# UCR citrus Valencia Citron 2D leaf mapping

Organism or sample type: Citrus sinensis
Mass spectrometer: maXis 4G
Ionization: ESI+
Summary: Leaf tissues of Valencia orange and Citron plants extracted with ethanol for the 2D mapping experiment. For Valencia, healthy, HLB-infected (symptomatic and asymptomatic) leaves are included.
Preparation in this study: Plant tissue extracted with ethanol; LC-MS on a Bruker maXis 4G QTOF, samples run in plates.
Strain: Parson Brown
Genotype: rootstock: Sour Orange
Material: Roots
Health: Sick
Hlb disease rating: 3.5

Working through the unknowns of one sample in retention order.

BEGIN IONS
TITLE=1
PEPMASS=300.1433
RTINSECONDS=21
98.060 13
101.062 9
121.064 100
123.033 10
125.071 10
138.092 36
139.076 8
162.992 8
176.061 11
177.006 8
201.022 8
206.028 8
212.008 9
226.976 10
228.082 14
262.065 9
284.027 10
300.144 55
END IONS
C14H22NO6+; most likely C14H21NO6 as [M+H]+. No structure assigned. This scan alone may not settle the call. Confidence 0.84.
Ranked candidates: NCCc1ccc(OC2OC(CO)C(O)C(O)C2O)cc1 as [M+H]+ (in silico): 0.09 | 4-Hydroxystyrene 4-O-galactopyranoside, C=Cc1ccc(OC2OC(CO)C(O)C(O)C2O)cc1 as [M+NH4]+: 0.05 | none of these: 0.86
Fragment ions: 98.060 C5H8NO+ | 121.064 C8H9O+ | 138.092 C8H12NO+ | 139.076 C8H11O2+ | 300.144 C14H22NO6+ precursor

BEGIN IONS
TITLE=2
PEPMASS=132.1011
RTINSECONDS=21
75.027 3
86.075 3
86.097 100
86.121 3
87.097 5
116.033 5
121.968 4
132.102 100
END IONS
C6H14NO2+; most likely C6H13NO2 as [M+H]+. No structure assigned. This scan alone may not settle the call. Confidence 0.88.
Ranked candidates for C6H13NO2 [M+H]+: Leucine, CC(C)CC(N)C(=O)O: 0.23 | none of these: 0.77
Fragment ions: 86.097 C5H12N+ | 132.102 C6H14NO2+ precursor

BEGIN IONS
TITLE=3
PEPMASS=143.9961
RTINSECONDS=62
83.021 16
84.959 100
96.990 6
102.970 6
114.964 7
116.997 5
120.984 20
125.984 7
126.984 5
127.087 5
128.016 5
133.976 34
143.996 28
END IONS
Reads as inorganic or metal-containing ion. Confidence 0.80.

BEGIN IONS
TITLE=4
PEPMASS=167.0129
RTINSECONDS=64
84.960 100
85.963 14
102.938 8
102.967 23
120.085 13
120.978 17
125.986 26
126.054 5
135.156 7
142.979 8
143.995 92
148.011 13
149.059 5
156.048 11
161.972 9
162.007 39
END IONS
Reads as inorganic or metal-containing ion. Confidence 0.80.

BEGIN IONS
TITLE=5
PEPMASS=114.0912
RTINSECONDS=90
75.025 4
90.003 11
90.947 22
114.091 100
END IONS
Ion formula C6H12NO+; adduct and structure open.

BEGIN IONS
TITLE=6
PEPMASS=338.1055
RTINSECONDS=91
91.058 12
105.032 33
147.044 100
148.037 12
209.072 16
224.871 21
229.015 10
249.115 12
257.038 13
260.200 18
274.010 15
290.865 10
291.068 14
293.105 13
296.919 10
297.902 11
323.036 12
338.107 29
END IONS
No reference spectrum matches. Tentative formulas, best first: C16H20NO5S+ (47% of fragment height).

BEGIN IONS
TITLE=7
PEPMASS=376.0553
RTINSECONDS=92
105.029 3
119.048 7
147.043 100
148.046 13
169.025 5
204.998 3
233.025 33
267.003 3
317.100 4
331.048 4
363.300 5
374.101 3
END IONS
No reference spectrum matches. No formula scored well.

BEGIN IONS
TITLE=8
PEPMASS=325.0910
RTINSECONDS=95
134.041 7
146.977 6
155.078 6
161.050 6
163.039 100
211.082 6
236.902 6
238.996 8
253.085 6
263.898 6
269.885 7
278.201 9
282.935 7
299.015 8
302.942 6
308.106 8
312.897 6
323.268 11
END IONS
C15H17O8+; most likely C15H16O8 as [M+H]+. No structure assigned. This scan alone may not settle the call. Confidence 0.74.
Fragment ions: 163.039 C9H7O3+
